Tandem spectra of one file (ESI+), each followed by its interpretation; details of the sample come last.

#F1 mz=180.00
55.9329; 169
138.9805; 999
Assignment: Likely inorganic or metal-containing ion. A better scan would help confirm this. Observed at 5.4 min.

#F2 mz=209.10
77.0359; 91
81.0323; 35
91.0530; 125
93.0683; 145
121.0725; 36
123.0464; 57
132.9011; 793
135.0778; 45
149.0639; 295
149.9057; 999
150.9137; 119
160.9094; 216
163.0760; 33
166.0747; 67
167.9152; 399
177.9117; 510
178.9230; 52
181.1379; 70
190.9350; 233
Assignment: Likely inorganic or metal-containing ion. The spectrum may be mixed. Observed at 5.4 min.

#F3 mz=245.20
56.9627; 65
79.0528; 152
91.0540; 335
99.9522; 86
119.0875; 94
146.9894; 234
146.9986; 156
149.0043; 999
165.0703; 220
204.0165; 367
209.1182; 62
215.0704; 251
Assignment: Likely inorganic or metal-containing ion. A better scan would help confirm this. Observed at 5.4 min.

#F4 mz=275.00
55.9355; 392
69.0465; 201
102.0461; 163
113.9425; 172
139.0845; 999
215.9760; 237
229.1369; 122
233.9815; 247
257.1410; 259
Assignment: Likely inorganic or metal-containing ion. A better scan would help confirm this. Observed at 5.4 min.

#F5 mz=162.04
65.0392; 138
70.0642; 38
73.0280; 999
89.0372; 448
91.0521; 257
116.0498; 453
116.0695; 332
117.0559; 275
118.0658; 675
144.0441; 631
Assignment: By mass alone: 73.0280 C3H5O2+. No confident formula. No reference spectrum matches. Observed at 5.4 min.

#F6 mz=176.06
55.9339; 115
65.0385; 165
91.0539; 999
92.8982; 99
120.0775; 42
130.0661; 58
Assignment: Likely inorganic or metal-containing ion. A better scan would help confirm this. Observed at 5.4 min.

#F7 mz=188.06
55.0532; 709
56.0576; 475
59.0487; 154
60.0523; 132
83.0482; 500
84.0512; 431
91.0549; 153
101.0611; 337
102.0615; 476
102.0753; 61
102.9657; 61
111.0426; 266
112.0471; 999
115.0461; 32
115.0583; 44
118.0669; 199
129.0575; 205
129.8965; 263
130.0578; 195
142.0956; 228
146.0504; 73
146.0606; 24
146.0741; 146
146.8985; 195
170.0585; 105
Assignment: Likely inorganic or metal-containing ion. A better scan would help confirm this. Observed at 5.4 min.

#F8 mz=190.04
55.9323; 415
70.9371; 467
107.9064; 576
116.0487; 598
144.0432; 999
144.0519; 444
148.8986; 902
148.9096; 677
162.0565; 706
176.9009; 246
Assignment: Likely inorganic or metal-containing ion. A better scan would help confirm this. Observed at 5.4 min.

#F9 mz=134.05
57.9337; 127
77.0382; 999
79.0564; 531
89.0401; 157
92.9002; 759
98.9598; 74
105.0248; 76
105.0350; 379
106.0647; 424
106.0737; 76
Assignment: Likely inorganic or metal-containing ion. A better scan would help confirm this. Observed at 5.4 min.

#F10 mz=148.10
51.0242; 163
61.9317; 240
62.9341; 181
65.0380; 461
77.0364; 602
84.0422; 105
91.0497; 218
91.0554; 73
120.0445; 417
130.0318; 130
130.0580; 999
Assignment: Likely inorganic or metal-containing ion. A better scan would help confirm this. Observed at 5.4 min.

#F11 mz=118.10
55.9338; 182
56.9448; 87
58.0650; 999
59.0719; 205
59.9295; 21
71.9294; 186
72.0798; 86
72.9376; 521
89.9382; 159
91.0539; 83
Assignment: No confident formula. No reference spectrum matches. Observed at 5.4 min.

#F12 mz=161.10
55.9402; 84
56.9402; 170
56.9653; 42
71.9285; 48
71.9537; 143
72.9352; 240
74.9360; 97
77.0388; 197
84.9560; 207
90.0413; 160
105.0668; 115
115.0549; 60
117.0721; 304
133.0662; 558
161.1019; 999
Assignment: Likely inorganic or metal-containing ion. A better scan would help confirm this. Observed at 5.4 min.

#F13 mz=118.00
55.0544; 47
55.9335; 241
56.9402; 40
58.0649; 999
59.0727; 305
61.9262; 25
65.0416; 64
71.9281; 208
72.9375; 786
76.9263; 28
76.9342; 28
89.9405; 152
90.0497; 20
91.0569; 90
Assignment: Likely inorganic or metal-containing ion. Observed at 5.4 min.

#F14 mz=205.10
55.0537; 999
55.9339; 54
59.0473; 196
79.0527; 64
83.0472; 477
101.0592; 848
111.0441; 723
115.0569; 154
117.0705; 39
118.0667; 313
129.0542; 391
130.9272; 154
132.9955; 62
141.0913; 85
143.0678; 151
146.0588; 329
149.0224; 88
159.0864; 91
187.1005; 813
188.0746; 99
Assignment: Likely inorganic or metal-containing ion. A better scan would help confirm this. Observed at 5.4 min.

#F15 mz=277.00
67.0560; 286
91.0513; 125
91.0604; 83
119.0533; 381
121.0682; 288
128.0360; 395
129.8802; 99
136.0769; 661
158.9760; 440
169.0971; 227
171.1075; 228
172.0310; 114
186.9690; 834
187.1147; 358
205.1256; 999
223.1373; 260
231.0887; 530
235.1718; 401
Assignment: Likely inorganic or metal-containing ion. A better scan would help confirm this. Observed at 5.4 min.

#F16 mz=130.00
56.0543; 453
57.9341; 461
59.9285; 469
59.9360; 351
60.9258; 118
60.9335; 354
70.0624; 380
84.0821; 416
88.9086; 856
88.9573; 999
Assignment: Likely inorganic or metal-containing ion. A better scan would help confirm this. Observed at 5.4 min.

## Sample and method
Organism: Mus musculus
Instrument: ABI Sciex 5600 TripleTOF
Preparation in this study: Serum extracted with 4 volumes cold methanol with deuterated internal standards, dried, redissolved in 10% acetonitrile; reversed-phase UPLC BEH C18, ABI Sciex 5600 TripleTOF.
Run details: genotype: wild type; material: serum; treatment: none (chow diet); chromatography: Reversed phase; ACQUITY UPLC BEH C18 (100 x 2.1mm,1.7um)
Study: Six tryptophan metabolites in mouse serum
